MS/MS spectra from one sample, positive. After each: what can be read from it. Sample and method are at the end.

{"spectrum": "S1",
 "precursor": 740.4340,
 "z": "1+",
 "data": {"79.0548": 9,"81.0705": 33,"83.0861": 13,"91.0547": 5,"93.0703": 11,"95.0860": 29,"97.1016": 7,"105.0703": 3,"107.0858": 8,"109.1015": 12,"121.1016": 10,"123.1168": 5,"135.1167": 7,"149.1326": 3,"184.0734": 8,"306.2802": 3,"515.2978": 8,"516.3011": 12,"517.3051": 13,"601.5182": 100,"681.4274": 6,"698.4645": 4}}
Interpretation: Best ion formula, uncertain: C40H63NNaO10+. This ion alone may not settle the call. Elutes at 12.4 min.

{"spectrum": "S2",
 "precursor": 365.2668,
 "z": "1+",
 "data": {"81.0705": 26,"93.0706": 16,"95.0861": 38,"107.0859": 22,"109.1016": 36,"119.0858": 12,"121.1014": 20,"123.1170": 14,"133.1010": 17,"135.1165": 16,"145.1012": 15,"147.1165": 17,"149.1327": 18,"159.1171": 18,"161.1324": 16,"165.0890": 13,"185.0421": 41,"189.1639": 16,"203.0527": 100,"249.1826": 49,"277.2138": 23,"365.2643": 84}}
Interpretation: Fragments with one fitting formula: 161.1324 C12H17+, 159.1171 C12H15+, 149.1327 C11H17+, 147.1165 C11H15+, 145.1012 C11H13+, 135.1165 C10H15+, 133.1010 C10H13+, 123.1170 C9H15+, 121.1014 C9H13+, 119.0858 C9H11+, 109.1016 C8H13+, 107.0859 C8H11+, 95.0861 C7H11+, 93.0706 C7H9+, 81.0705 C6H9+. Elutes at 12.7 min.

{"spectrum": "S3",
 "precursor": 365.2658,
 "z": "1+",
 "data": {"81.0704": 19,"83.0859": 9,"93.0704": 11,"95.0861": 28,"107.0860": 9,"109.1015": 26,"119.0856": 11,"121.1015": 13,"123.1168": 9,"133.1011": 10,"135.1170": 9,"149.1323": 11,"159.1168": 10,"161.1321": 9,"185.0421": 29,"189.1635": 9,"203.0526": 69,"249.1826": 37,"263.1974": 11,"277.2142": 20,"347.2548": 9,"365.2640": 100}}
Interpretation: Losses from the precursor: H2O to 347.2548. Fragments with one fitting formula: 159.1168 C12H15+, 149.1323 C11H17+, 135.1170 C10H15+, 133.1011 C10H13+, 123.1168 C9H15+, 121.1015 C9H13+, 119.0856 C9H11+, 109.1015 C8H13+, 107.0860 C8H11+, 95.0861 C7H11+, 93.0704 C7H9+, 83.0859 C6H11+, 81.0704 C6H9+. Elutes at 12.8 min.

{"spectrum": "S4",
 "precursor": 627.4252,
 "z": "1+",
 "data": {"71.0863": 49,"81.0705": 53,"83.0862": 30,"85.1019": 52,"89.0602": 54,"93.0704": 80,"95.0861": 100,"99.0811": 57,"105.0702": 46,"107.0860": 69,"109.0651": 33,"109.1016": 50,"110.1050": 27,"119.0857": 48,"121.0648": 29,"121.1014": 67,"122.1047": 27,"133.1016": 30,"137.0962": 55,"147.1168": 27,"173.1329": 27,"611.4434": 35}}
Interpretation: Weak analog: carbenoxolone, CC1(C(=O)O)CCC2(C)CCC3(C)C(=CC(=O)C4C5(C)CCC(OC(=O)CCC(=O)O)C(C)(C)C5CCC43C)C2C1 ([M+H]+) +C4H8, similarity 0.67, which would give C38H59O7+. Candidate ion formulas, none certain: C38H59O7+, score 0.70. Top candidate: [M+H]+ of C38H58O7. If C38H59O7+: fragment formulas: 173.1329 C13H17+, 147.1168 C11H15+, 137.0962 C9H13O+, 133.1016 C10H13+, 121.1014 C9H13+, 121.0648 C8H9O+, 119.0857 C9H11+, 109.1016 C8H13+, 109.0651 C7H9O+, 107.0860 C8H11+, 105.0702 C8H9+, 99.0811 C6H11O+, 95.0861 C7H11+, 93.0704 C7H9+, 85.1019 C6H13+, 83.0862 C6H11+, 81.0705 C6H9+, 71.0863 C5H11+. Elutes at 13.4 min.

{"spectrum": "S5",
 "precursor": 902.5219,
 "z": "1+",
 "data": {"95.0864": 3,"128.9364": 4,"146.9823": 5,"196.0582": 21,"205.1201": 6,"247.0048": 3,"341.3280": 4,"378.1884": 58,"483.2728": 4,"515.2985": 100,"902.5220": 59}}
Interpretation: Likely formula C47H77NO14 ([M+Na]+, ion C47H77NNaO14+). Estimated probability 0.76. Elutes at 13.2 min.
Peak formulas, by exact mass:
196.0582: C7H11NNaO4+
205.1201: C11H18NaO2+
378.1884: C18H29NNaO6+
483.2728: C27H40NaO6+
515.2985: C28H44NaO7+
902.5220: precursor

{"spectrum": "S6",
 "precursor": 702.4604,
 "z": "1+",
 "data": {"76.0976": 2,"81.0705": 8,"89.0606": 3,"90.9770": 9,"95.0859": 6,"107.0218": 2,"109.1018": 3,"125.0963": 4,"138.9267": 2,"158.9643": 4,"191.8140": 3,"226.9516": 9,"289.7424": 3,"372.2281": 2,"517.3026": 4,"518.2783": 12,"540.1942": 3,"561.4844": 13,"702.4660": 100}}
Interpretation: Fragments with one fitting formula: 125.0963 C8H13O+, 109.1018 C8H13+, 95.0859 C7H11+, 81.0705 C6H9+. Elutes at 13.2 min.

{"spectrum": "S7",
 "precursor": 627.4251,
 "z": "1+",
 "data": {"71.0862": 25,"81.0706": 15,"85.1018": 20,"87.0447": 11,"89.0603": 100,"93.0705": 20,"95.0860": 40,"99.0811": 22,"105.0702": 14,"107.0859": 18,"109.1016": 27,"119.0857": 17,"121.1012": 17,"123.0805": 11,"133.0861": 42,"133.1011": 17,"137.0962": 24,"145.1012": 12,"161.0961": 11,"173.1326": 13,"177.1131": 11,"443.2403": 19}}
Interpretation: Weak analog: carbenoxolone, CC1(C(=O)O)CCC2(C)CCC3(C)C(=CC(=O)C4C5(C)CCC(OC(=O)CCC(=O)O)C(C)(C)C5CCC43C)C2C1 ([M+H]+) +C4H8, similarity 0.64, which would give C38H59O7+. Fragments with one fitting formula: 173.1326 C13H17+, 145.1012 C11H13+, 137.0962 C9H13O+, 133.1011 C10H13+, 133.0861 C6H13O3+, 123.0805 C8H11O+, 121.1012 C9H13+, 119.0857 C9H11+, 109.1016 C8H13+, 107.0859 C8H11+, 105.0702 C8H9+, 99.0811 C6H11O+, 95.0860 C7H11+, 93.0705 C7H9+, 89.0603 C4H9O2+, 87.0447 C4H7O2+, 85.1018 C6H13+, 81.0706 C6H9+, 71.0862 C5H11+. Elutes at 13.2 min.

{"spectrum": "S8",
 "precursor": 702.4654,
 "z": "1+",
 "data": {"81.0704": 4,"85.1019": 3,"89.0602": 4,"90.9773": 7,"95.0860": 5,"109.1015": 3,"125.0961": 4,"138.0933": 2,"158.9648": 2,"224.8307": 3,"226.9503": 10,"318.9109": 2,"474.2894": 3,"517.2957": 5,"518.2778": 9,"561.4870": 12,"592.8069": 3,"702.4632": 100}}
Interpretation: Fragments with one fitting formula: 125.0961 C8H13O+, 109.1015 C8H13+, 95.0860 C7H11+, 89.0602 C4H9O2+, 85.1019 C6H13+, 81.0704 C6H9+. Elutes at 13.3 min.

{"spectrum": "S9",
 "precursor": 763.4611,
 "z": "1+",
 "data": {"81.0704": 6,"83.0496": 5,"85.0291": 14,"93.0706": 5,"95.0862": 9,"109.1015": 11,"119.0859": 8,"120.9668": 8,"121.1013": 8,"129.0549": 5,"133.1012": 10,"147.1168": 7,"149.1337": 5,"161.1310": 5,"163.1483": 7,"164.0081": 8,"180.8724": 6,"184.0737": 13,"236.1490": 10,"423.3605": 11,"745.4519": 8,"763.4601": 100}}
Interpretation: Losses from the precursor: H2O to 745.4519. Fragments with one fitting formula: 163.1483 C12H19+, 147.1168 C11H15+, 133.1012 C10H13+, 129.0549 C6H9O3+, 121.1013 C9H13+, 119.0859 C9H11+, 109.1015 C8H13+, 95.0862 C7H11+, 93.0706 C7H9+, 85.0291 C4H5O2+, 83.0496 C5H7O+, 81.0704 C6H9+. Elutes at 12.8 min.

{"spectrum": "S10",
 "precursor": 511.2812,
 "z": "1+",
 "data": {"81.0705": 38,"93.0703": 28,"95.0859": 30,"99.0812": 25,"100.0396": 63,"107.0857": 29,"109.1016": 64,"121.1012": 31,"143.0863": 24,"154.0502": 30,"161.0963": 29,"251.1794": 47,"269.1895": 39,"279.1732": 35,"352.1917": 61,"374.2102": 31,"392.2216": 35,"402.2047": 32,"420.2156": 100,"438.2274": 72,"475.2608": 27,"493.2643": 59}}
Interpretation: Likely formula C29H38N2O6 ([M+H]+, ion C29H39N2O6+). Estimated probability 0.96. Elutes at 13.4 min.
Chance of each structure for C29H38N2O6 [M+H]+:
Maltophilin, CCC1CC2CC3C4CC=CC(=O)NCCC(O)C5NC(=O)C(=C(O)C=CC4CC(=O)C3C2C1C)C5=O (10%)
none of these (90%)
Peak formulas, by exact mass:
81.0705: C6H9+
93.0703: C7H9+
95.0859: C7H11+
99.0812: C6H11O+
100.0396: C4H6NO2+
107.0857: C8H11+
109.1016: C8H13+
121.1012: C9H13+
143.0863: C11H11+
154.0502: C7H8NO3+
161.0963: C11H13O+
251.1794: C19H23+
269.1895: C19H25O+
352.1917: C22H26NO3+
374.2102: C22H30O5+•
392.2216: C25H30NO3+
402.2047: C23H30O6+•
438.2274: C26H32NO5+ loss of C3H7NO
475.2608: C29H35N2O4+ loss of 2 H2O

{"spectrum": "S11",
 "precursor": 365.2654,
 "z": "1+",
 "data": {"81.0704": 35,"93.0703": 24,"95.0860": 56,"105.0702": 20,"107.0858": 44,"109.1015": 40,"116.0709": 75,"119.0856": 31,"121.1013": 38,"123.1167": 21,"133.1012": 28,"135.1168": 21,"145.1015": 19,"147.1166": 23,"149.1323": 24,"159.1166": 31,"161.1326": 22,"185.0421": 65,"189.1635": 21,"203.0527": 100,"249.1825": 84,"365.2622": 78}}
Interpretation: Fragments with one fitting formula: 161.1326 C12H17+, 159.1166 C12H15+, 149.1323 C11H17+, 147.1166 C11H15+, 145.1015 C11H13+, 135.1168 C10H15+, 133.1012 C10H13+, 123.1167 C9H15+, 121.1013 C9H13+, 119.0856 C9H11+, 116.0709 C5H10NO2+, 109.1015 C8H13+, 107.0858 C8H11+, 105.0702 C8H9+, 95.0860 C7H11+, 93.0703 C7H9+, 81.0704 C6H9+. Elutes at 12.6 min.

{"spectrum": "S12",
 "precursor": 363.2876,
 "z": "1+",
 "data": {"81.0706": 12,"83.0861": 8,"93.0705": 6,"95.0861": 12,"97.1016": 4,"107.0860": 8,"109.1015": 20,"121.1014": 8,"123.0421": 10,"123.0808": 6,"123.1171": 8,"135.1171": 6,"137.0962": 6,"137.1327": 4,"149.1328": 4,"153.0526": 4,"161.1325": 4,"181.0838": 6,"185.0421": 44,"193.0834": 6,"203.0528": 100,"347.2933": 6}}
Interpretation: Fragments with one fitting formula: 137.0962 C9H13O+, 135.1171 C10H15+, 123.1171 C9H15+, 123.0808 C8H11O+, 121.1014 C9H13+, 109.1015 C8H13+, 107.0860 C8H11+, 95.0861 C7H11+, 93.0705 C7H9+, 83.0861 C6H11+, 81.0706 C6H9+. Elutes at 13.3 min.

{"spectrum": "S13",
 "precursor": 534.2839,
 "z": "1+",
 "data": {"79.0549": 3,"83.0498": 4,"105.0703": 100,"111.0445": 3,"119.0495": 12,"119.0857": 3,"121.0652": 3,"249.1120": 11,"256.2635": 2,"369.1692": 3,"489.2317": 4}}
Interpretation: Candidate ion formulas, none certain: C32H40NO6+, score 0.19; C25H45NO9P+, score 0.11. Fragments with one fitting formula: 105.0703 C8H9+. Elutes at 13.1 min.

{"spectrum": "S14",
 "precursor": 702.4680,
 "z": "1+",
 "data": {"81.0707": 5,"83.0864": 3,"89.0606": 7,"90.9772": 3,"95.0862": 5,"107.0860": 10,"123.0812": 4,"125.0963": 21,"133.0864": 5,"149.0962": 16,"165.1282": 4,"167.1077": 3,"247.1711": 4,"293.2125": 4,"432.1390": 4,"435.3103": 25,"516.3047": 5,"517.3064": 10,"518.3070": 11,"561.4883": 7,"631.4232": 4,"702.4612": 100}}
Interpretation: Fragments with one fitting formula: 165.1282 C11H17O+, 149.0962 C10H13O+, 133.0864 C6H13O3+, 125.0963 C8H13O+, 123.0812 C8H11O+, 107.0860 C8H11+, 95.0862 C7H11+. Elutes at 13.3 min.

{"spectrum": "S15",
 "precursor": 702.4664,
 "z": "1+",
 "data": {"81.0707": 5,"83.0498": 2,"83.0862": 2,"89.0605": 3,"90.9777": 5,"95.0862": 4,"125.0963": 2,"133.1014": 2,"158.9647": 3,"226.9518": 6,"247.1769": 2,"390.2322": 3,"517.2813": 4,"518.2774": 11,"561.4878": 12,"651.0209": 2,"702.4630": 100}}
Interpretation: Fragments with one fitting formula: 133.1014 C10H13+, 125.0963 C8H13O+, 95.0862 C7H11+, 89.0605 C4H9O2+, 83.0862 C6H11+, 83.0498 C5H7O+. Elutes at 13.2 min.

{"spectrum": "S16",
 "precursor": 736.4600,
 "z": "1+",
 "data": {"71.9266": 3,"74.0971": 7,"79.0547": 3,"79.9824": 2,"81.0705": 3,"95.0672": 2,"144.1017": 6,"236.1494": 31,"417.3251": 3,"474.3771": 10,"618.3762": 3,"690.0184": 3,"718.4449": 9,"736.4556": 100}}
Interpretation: Fragments with one fitting formula: 81.0705 C6H9+, 79.0547 C6H7+, 74.0971 C4H12N+. Elutes at 13.3 min.

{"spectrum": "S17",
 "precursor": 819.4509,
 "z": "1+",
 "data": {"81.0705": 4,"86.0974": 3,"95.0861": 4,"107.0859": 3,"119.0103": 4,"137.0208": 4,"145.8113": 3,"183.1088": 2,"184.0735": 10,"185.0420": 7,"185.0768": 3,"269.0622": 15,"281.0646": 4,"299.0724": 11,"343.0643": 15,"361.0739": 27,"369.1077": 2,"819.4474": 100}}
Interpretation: Fragments with one fitting formula: 107.0859 C8H11+, 95.0861 C7H11+, 81.0705 C6H9+. Elutes at 13.3 min.

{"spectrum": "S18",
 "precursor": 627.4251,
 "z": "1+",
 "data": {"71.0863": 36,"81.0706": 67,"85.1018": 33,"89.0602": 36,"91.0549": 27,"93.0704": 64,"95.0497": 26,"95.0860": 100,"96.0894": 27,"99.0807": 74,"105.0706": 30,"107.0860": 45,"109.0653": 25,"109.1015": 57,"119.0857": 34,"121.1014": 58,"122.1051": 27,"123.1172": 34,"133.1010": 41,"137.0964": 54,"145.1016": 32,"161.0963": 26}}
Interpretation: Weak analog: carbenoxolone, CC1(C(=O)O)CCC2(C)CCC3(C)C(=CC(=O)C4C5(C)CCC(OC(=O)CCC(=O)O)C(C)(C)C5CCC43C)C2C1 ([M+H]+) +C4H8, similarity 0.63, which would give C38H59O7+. Candidate ion formulas, none certain: C38H59O7+, score 0.69. Top candidate: [M+H]+ of C38H58O7. If C38H59O7+: assigned ions: 161.0963 C11H13O+, 145.1016 C11H13+, 137.0964 C9H13O+, 133.1010 C10H13+, 123.1172 C9H15+, 121.1014 C9H13+, 119.0857 C9H11+, 109.1015 C8H13+, 109.0653 C7H9O+, 107.0860 C8H11+, 105.0706 C8H9+, 99.0807 C6H11O+, 95.0860 C7H11+, 95.0497 C6H7O+, 93.0704 C7H9+, 91.0549 C7H7+, 85.1018 C6H13+, 81.0706 C6H9+, 71.0863 C5H11+. Elutes at 13.4 min.

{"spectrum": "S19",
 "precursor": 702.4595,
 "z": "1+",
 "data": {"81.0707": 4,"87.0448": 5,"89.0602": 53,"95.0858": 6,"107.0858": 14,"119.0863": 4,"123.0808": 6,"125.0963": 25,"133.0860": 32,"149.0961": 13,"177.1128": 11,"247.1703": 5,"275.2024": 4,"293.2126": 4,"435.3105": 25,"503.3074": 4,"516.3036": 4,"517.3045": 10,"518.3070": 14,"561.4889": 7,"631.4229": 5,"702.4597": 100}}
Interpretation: Fragments with one fitting formula: 149.0961 C10H13O+, 133.0860 C6H13O3+, 125.0963 C8H13O+, 123.0808 C8H11O+, 119.0863 C9H11+, 107.0858 C8H11+, 95.0858 C7H11+, 89.0602 C4H9O2+, 87.0448 C4H7O2+. Elutes at 13.4 min.

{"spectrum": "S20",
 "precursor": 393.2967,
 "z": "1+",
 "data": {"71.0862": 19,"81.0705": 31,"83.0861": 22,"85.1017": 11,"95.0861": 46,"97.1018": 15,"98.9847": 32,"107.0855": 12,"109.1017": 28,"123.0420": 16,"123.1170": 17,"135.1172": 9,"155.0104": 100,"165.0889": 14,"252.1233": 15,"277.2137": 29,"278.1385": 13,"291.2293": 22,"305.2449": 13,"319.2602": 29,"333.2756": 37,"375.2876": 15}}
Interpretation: Losses from the precursor: H2O to 375.2876, C2H4O2 to 333.2756. Fragments with one fitting formula: 135.1172 C10H15+, 123.1170 C9H15+, 109.1017 C8H13+, 107.0855 C8H11+, 97.1018 C7H13+, 95.0861 C7H11+, 85.1017 C6H13+, 83.0861 C6H11+, 81.0705 C6H9+, 71.0862 C5H11+. Elutes at 13.2 min.

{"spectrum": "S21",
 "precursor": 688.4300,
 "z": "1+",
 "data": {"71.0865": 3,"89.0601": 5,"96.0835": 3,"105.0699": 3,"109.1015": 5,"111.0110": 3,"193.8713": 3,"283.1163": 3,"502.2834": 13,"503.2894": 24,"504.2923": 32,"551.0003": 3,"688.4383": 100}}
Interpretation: Fragments with one fitting formula: 109.1015 C8H13+, 105.0699 C8H9+, 89.0601 C4H9O2+. Elutes at 13.4 min.

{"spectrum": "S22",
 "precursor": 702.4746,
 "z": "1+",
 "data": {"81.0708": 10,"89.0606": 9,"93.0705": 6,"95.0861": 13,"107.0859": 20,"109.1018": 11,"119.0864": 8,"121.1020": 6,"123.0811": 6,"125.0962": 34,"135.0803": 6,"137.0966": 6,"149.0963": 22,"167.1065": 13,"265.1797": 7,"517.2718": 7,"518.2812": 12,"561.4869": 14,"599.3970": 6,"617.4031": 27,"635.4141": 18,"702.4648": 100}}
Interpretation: Fragments with one fitting formula: 149.0963 C10H13O+, 137.0966 C9H13O+, 135.0803 C9H11O+, 125.0962 C8H13O+, 123.0811 C8H11O+, 109.1018 C8H13+, 107.0859 C8H11+, 95.0861 C7H11+, 93.0705 C7H9+. Elutes at 13.1 min.

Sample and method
Run type: blank
Title: Streptomyces clavuligerus Lab
Keywords: Specialized metabolites
Repository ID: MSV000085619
